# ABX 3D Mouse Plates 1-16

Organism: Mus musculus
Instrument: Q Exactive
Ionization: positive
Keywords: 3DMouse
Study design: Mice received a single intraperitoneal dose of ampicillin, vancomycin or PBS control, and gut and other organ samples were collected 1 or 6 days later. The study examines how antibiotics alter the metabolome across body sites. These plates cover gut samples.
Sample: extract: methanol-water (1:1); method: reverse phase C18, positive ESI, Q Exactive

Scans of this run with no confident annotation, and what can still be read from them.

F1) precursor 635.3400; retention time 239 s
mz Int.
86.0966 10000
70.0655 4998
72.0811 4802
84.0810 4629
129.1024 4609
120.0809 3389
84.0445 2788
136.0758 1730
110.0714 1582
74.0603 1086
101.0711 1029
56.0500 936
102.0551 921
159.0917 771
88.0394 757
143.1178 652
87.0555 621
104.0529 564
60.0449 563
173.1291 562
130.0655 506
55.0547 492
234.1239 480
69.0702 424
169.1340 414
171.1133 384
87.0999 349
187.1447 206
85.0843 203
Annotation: Small ions: 173.1291 C8H17N2O2+, 159.0917 C10H11N2+, 143.1178 C7H15N2O+, 136.0758 C8H10NO+, 130.0655 C9H8N+, 120.0809 C8H10N+, 110.0714 C5H8N3+, 102.0551 C4H8NO2+, 101.0711 C4H9N2O+, 88.0394 C3H6NO2+, 87.0555 C3H7N2O+, 86.0966 C5H12N+, 84.0810 C5H10N+, 84.0445 C4H6NO+, 74.0603 C3H8NO+, 72.0811 C4H10N+, 70.0655 C4H8N+, 60.0449 C2H6NO+, 56.0500 C3H6N+. Possible markers: 136.0758 (tyrosine immonium), 120.0809 (phenylalanine immonium), 110.0714 (histidine immonium). Tentative formulas, best first: C30H47N6O9+ (score 0.11, explains 97%).

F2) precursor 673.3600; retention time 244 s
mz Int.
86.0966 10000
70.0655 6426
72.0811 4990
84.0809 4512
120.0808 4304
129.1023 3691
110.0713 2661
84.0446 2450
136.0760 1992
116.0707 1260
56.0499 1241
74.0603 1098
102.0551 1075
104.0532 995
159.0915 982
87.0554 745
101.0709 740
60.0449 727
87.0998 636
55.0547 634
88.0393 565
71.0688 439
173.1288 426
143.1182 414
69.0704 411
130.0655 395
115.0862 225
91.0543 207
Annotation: Small ions: 159.0915 C10H11N2+, 136.0760 C8H10NO+, 120.0808 C8H10N+, 116.0707 C5H10NO2+, 110.0713 C5H8N3+, 102.0551 C4H8NO2+, 101.0709 C4H9N2O+, 88.0393 C3H6NO2+, 87.0554 C3H7N2O+, 86.0966 C5H12N+, 84.0809 C5H10N+, 84.0446 C4H6NO+, 74.0603 C3H8NO+, 72.0811 C4H10N+, 70.0655 C4H8N+, 60.0449 C2H6NO+, 56.0499 C3H6N+, 55.0547 C4H7+. Possible markers: 136.0760 (tyrosine immonium), 120.0808 (phenylalanine immonium), 110.0713 (histidine immonium).

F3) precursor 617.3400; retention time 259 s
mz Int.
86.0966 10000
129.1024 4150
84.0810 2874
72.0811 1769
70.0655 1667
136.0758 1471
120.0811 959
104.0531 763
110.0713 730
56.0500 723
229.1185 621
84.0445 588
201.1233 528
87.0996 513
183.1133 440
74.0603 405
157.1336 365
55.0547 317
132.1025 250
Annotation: Small ions: 136.0758 C8H10NO+, 120.0811 C8H10N+, 110.0713 C5H8N3+, 86.0966 C5H12N+, 84.0810 C5H10N+, 84.0445 C4H6NO+, 72.0811 C4H10N+, 70.0655 C4H8N+, 56.0500 C3H6N+. Possible markers: 86.0966 (leucine or isoleucine immonium), 84.0810 (lysine or pipecolate immonium), 70.0655 (proline immonium).

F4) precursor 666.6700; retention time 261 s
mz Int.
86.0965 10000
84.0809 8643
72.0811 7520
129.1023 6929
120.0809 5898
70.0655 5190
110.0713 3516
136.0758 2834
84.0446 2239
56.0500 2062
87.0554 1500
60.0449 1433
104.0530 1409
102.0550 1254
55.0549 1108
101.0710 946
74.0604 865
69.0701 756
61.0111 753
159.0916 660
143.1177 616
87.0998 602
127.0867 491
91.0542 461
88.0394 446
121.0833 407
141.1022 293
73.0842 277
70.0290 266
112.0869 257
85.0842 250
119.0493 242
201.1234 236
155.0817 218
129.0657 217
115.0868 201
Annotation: Small ions: 159.0916 C10H11N2+, 143.1177 C7H15N2O+, 136.0758 C8H10NO+, 120.0809 C8H10N+, 110.0713 C5H8N3+, 102.0550 C4H8NO2+, 101.0710 C4H9N2O+, 87.0554 C3H7N2O+, 86.0965 C5H12N+, 84.0809 C5H10N+, 84.0446 C4H6NO+, 74.0604 C3H8NO+, 72.0811 C4H10N+, 70.0655 C4H8N+, 69.0701 C5H9+, 60.0449 C2H6NO+, 56.0500 C3H6N+, 55.0549 C4H7+. Possible markers: 136.0758 (tyrosine immonium), 120.0809 (phenylalanine immonium), 110.0713 (histidine immonium).

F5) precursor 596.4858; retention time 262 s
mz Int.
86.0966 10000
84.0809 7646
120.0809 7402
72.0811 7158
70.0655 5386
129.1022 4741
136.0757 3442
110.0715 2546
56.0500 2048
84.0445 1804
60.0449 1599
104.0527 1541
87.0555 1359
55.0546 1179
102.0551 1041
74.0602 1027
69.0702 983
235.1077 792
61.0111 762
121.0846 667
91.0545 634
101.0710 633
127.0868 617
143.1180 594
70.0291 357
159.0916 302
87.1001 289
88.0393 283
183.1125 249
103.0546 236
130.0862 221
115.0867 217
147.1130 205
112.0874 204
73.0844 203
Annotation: Small ions: 143.1180 C7H15N2O+, 136.0757 C8H10NO+, 127.0868 C6H11N2O+, 120.0809 C8H10N+, 110.0715 C5H8N3+, 102.0551 C4H8NO2+, 101.0710 C4H9N2O+, 91.0545 C7H7+, 87.0555 C3H7N2O+, 86.0966 C5H12N+, 84.0809 C5H10N+, 84.0445 C4H6NO+, 74.0602 C3H8NO+, 72.0811 C4H10N+, 70.0655 C4H8N+, 69.0702 C5H9+, 60.0449 C2H6NO+, 56.0500 C3H6N+, 55.0546 C4H7+. Possible markers: 136.0757 (tyrosine immonium), 120.0809 (phenylalanine immonium), 110.0715 (histidine immonium).

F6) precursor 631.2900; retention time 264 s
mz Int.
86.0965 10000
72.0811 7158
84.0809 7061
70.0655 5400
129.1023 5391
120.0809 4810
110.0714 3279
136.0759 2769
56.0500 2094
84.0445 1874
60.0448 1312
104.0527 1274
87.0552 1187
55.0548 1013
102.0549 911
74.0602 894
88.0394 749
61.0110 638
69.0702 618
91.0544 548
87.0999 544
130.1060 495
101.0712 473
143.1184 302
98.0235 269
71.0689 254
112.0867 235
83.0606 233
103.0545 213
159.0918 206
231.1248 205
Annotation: Small ions: 136.0759 C8H10NO+, 120.0809 C8H10N+, 110.0714 C5H8N3+, 102.0549 C4H8NO2+, 91.0544 C7H7+, 88.0394 C3H6NO2+, 87.0552 C3H7N2O+, 86.0965 C5H12N+, 84.0809 C5H10N+, 84.0445 C4H6NO+, 74.0602 C3H8NO+, 72.0811 C4H10N+, 70.0655 C4H8N+, 69.0702 C5H9+, 60.0448 C2H6NO+, 56.0500 C3H6N+, 55.0548 C4H7+. Possible markers: 136.0759 (tyrosine immonium), 120.0809 (phenylalanine immonium), 110.0714 (histidine immonium).

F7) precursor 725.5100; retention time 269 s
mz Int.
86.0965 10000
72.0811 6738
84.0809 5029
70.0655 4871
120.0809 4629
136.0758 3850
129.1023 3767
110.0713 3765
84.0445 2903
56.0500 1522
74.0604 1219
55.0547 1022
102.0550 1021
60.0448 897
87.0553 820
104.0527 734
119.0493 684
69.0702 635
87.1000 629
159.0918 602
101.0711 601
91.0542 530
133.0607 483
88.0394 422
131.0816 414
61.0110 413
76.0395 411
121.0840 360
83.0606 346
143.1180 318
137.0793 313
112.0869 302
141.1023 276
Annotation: Small ions: 159.0918 C10H11N2+, 136.0758 C8H10NO+, 120.0809 C8H10N+, 110.0713 C5H8N3+, 102.0550 C4H8NO2+, 101.0711 C4H9N2O+, 91.0542 C7H7+, 87.0553 C3H7N2O+, 86.0965 C5H12N+, 84.0809 C5H10N+, 84.0445 C4H6NO+, 74.0604 C3H8NO+, 72.0811 C4H10N+, 70.0655 C4H8N+, 69.0702 C5H9+, 60.0448 C2H6NO+, 56.0500 C3H6N+, 55.0547 C4H7+. Possible markers: 136.0758 (tyrosine immonium), 120.0809 (phenylalanine immonium), 110.0713 (histidine immonium). Tentative formulas, best first: C43H69N2O7+ (score 0.22, explains 88%).

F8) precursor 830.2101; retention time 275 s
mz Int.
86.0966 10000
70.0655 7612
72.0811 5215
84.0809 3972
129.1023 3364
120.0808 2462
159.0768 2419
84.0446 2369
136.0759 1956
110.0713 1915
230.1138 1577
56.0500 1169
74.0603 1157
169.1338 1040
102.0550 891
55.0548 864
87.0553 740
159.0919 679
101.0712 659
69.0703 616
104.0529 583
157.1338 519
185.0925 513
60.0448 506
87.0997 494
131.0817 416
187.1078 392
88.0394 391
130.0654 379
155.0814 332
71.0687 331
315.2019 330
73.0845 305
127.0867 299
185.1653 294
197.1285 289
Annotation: Small ions: 169.1338 C9H17N2O+, 159.0919 C10H11N2+, 159.0768 C6H11N2O3+, 157.1338 C8H17N2O+, 136.0759 C8H10NO+, 120.0808 C8H10N+, 110.0713 C5H8N3+, 102.0550 C4H8NO2+, 101.0712 C4H9N2O+, 87.0553 C3H7N2O+, 86.0966 C5H12N+, 84.0809 C5H10N+, 84.0446 C4H6NO+, 74.0603 C3H8NO+, 72.0811 C4H10N+, 70.0655 C4H8N+, 69.0703 C5H9+, 60.0448 C2H6NO+, 56.0500 C3H6N+, 55.0548 C4H7+. Possible markers: 136.0759 (tyrosine immonium), 120.0808 (phenylalanine immonium), 110.0713 (histidine immonium).

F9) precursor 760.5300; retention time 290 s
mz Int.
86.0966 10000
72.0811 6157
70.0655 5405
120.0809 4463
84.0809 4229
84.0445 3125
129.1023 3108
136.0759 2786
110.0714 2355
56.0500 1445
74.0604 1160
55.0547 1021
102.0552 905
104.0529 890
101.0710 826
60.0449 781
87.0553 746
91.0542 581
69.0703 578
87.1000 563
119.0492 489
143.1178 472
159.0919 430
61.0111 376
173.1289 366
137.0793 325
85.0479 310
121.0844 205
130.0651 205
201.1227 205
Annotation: Small ions: 136.0759 C8H10NO+, 120.0809 C8H10N+, 110.0714 C5H8N3+, 102.0552 C4H8NO2+, 101.0710 C4H9N2O+, 91.0542 C7H7+, 87.0553 C3H7N2O+, 86.0966 C5H12N+, 84.0809 C5H10N+, 84.0445 C4H6NO+, 74.0604 C3H8NO+, 72.0811 C4H10N+, 70.0655 C4H8N+, 69.0703 C5H9+, 60.0449 C2H6NO+, 56.0500 C3H6N+, 55.0547 C4H7+. Possible markers: 136.0759 (tyrosine immonium), 120.0809 (phenylalanine immonium), 110.0714 (histidine immonium).

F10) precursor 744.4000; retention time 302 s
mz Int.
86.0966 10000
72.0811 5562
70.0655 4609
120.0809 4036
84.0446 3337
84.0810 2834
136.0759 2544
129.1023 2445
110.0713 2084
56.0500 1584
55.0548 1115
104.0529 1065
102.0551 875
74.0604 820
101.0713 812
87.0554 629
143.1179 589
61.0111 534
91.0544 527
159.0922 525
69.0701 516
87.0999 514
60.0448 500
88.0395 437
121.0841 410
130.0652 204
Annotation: Small ions: 159.0922 C10H11N2+, 143.1179 C7H15N2O+, 136.0759 C8H10NO+, 120.0809 C8H10N+, 110.0713 C5H8N3+, 102.0551 C4H8NO2+, 101.0713 C4H9N2O+, 91.0544 C7H7+, 87.0554 C3H7N2O+, 86.0966 C5H12N+, 84.0810 C5H10N+, 84.0446 C4H6NO+, 74.0604 C3H8NO+, 72.0811 C4H10N+, 70.0655 C4H8N+, 69.0701 C5H9+, 56.0500 C3H6N+, 55.0548 C4H7+. Possible markers: 136.0759 (tyrosine immonium), 120.0809 (phenylalanine immonium), 110.0713 (histidine immonium).

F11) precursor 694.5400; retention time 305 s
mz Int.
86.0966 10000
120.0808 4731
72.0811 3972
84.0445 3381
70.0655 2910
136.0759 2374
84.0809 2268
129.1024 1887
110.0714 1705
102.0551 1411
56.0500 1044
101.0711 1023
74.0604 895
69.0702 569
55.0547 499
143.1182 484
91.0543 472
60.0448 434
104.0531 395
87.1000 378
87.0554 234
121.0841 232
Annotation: Small ions: 136.0759 C8H10NO+, 120.0808 C8H10N+, 110.0714 C5H8N3+, 102.0551 C4H8NO2+, 101.0711 C4H9N2O+, 86.0966 C5H12N+, 84.0809 C5H10N+, 84.0445 C4H6NO+, 74.0604 C3H8NO+, 72.0811 C4H10N+, 70.0655 C4H8N+, 69.0702 C5H9+, 56.0500 C3H6N+. Possible markers: 136.0759 (tyrosine immonium), 120.0808 (phenylalanine immonium), 110.0714 (histidine immonium).

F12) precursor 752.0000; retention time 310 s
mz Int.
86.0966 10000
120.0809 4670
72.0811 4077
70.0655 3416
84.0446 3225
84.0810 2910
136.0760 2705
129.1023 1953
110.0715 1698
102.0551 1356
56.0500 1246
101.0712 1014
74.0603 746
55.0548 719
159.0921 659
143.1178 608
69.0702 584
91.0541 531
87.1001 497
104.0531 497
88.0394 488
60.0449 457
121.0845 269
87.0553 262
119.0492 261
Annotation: Small ions: 159.0921 C10H11N2+, 143.1178 C7H15N2O+, 136.0760 C8H10NO+, 120.0809 C8H10N+, 110.0715 C5H8N3+, 102.0551 C4H8NO2+, 101.0712 C4H9N2O+, 91.0541 C7H7+, 86.0966 C5H12N+, 84.0810 C5H10N+, 84.0446 C4H6NO+, 74.0603 C3H8NO+, 72.0811 C4H10N+, 70.0655 C4H8N+, 69.0702 C5H9+, 56.0500 C3H6N+, 55.0548 C4H7+. Possible markers: 136.0760 (tyrosine immonium), 120.0809 (phenylalanine immonium), 110.0715 (histidine immonium).

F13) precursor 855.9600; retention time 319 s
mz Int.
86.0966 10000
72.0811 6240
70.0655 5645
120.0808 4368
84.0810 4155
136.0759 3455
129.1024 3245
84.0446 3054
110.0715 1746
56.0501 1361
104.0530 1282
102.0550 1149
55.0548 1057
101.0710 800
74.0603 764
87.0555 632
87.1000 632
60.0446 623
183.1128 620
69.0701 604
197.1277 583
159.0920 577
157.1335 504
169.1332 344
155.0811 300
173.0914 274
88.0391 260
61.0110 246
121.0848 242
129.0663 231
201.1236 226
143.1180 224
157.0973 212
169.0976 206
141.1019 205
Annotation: Small ions: 159.0920 C10H11N2+, 157.1335 C8H17N2O+, 136.0759 C8H10NO+, 120.0808 C8H10N+, 110.0715 C5H8N3+, 102.0550 C4H8NO2+, 101.0710 C4H9N2O+, 87.0555 C3H7N2O+, 86.0966 C5H12N+, 84.0810 C5H10N+, 84.0446 C4H6NO+, 74.0603 C3H8NO+, 72.0811 C4H10N+, 70.0655 C4H8N+, 69.0701 C5H9+, 60.0446 C2H6NO+, 56.0501 C3H6N+, 55.0548 C4H7+. Possible markers: 136.0759 (tyrosine immonium), 120.0808 (phenylalanine immonium), 110.0715 (histidine immonium).

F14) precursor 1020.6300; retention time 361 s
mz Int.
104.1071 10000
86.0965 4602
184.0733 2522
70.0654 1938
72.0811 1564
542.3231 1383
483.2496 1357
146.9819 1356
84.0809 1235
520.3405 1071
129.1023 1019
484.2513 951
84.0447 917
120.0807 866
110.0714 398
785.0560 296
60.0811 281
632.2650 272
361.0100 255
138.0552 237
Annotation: Small ions: 120.0807 C8H10N+, 104.1071 C5H14NO+, 86.0965 C5H12N+, 84.0809 C5H10N+, 84.0447 C4H6NO+, 72.0811 C4H10N+, 70.0654 C4H8N+. Possible markers: 104.1071 (choline), 70.0654 (proline immonium).

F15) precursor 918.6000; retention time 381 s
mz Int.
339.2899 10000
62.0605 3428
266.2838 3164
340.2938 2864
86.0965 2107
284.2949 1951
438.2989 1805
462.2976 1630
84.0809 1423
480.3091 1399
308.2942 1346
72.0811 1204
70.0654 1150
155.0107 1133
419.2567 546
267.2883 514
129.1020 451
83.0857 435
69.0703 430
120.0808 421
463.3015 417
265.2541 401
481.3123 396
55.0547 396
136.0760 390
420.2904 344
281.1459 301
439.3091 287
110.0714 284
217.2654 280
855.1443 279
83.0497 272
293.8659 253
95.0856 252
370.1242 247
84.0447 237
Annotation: Small ions: 86.0965 C5H12N+, 84.0809 C5H10N+, 72.0811 C4H10N+, 70.0654 C4H8N+, 62.0605 C2H8NO+. Possible markers: 86.0965 (leucine or isoleucine immonium).
